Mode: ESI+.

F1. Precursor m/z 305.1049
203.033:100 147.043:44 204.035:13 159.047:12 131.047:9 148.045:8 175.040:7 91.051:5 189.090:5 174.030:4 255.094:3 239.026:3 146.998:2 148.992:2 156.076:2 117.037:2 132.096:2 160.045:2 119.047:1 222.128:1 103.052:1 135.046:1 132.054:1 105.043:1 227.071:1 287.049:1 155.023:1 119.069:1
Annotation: [M+H]+ of C16H16O6, probably Oxypeucedanin, CC(C)(O)C(O)COc1c2ccoc2cc2oc(=O)ccc12. Likely class: Coumarins and derivatives. Confidence 0.79. Elutes at 2.6 min.
Candidates for C16H16O6 [M+H]+, with the chance of each: Oxypeucedanin, CC(C)(O)C(O)COc1c2ccoc2cc2oc(=O)ccc12 (79%) | something else (21%)
Peaks: 203.033: C11H7O4+ from *Oc1c2ccoc2cc2oc(=O)ccc12 | 189.090: C12H13O2+ | 175.040: C10H7O3+ | 147.043: C9H7O2+

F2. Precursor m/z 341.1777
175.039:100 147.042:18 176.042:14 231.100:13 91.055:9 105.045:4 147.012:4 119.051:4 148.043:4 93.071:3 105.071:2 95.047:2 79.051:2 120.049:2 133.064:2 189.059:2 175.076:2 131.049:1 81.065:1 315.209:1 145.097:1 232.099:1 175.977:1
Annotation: Best ion formula, uncertain: C21H25O4+. Confidence 0.52. Elutes at 3.8 min.
Peaks: 231.100: C14H15O3+ | 175.039: C10H7O3+ | 147.042: C9H7O2+ | 91.055: C7H7+

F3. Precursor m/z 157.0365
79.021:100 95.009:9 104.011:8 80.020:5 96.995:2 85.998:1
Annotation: Best ion formula, uncertain: C4H13O2S2+. A better scan would help confirm this. Confidence 0.60. Elutes at 8.1 min.
Peaks: 79.021: C2H7OS+

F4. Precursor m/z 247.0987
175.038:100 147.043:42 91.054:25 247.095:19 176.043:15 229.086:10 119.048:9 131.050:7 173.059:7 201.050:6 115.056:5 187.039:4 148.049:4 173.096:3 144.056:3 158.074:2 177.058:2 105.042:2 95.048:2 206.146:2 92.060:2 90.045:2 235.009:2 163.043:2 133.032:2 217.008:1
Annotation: Likely formula C14H14O4 ([M+H]+, ion C14H15O4+). Likely class: Coumarins and derivatives. Confidence 0.92. Elutes at 4.3 min.
Candidates for C14H14O4 [M+H]+, with the chance of each: CC1(C)Oc2ccc3ccc(=O)oc3c2CC1O (8%) | CC1(CO)CCc2c(ccc3ccc(=O)oc23)O1 (5%) | something else (87%)
Peaks: 247.095: C14H15O4+ precursor | 229.086: C14H13O3+ | 175.038: C10H7O3+ | 173.059: C11H9O2+ | 147.043: C9H7O2+ | 131.050: C9H7O+ | 119.048: C8H7O+ | 115.056: C9H7+ | 91.054: C7H7+

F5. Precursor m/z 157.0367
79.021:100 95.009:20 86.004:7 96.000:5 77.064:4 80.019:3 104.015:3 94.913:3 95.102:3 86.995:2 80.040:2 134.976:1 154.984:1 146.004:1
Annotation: Best ion formula, uncertain: C4H13O2S2+. A better scan would help confirm this. Confidence 0.83. Elutes at 8.1 min.
Peaks: 79.021: C2H7OS+

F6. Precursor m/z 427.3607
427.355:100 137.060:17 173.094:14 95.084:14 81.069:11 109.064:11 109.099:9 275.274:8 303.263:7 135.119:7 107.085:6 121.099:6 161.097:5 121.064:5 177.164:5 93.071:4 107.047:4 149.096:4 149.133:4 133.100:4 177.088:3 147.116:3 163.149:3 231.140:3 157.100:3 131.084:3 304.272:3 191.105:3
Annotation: Best ion formula, uncertain: C29H47O2+. Confidence 0.54. Elutes at 5.4 min.
Candidates for C29H46O2 [M+H]+, with the chance of each: CC(CCCC(C)(C)O)C1CCC2C(=CC=C3CC(O)C4=CCCC4C3)CCCC21C (5%) | Cholesta-3,5-dien-3-ol acetate, CC(=O)OC1=CC2=CCC3C(CCC4(C)C(C(C)CCCC(C)C)CCC34)C2(C)CC1 (4%) | C=C1C(=CC=C2CCCC3(C)C2CCC3C(C)C=CC(C)(C)C(C)C)CC(O)CC1O (4%) | something else (87%)
Peaks: 427.355: C29H47O2+ precursor | 275.274: C20H35+ | 231.140: C15H19O2+ | 191.105: C12H15O2+ | 177.164: C13H21+ | 163.149: C12H19+ | 161.097: C11H13O+ | 157.100: C12H13+ | 149.133: C11H17+ | 149.096: C10H13O+ | 147.116: C11H15+ | 137.060: C8H9O2+ | 133.100: C10H13+ | 131.084: C10H11+ | 121.064: C8H9O+ | 109.064: C7H9O+ | 107.085: C8H11+ | 95.084: C7H11+ | 93.071: C7H9+ | 81.069: C6H9+

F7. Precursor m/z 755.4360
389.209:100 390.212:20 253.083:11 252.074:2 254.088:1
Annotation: Best ion formula, uncertain: C56H55N2+. This ion alone may not settle the call. Confidence 0.55. Elutes at 4.7 min.

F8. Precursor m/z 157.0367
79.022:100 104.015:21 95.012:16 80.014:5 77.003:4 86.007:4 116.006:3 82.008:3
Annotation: The ion is C4H13O2S2+. A better scan would help confirm this. Confidence 0.94. Elutes at 8.0 min.
Peaks: 79.022: C2H7OS+

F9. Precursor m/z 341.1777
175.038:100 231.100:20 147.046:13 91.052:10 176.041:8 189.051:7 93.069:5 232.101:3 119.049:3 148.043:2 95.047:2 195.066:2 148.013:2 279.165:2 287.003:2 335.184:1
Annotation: Best ion formula, uncertain: C21H25O4+. Confidence 0.52. Elutes at 3.7 min.
Peaks: 231.100: C14H15O3+ | 175.038: C10H7O3+ | 147.046: C9H7O2+ | 93.069: C7H9+ | 91.052: C7H7+

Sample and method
MS platform: Maxis II HD Bruker q-TOF
Study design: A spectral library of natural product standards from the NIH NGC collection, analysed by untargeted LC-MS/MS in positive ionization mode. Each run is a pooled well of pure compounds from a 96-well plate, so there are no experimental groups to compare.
Preparation in this study: Pooled pure compounds per plate column, analysed by LC-ESI-MS/MS on a Maxis II HD Bruker q-TOF in positive mode with one LC method.
Sample metadata: run type: standard; material: 2-(aminomethyl)-3-(1-hydroxypropyl)phenol
Data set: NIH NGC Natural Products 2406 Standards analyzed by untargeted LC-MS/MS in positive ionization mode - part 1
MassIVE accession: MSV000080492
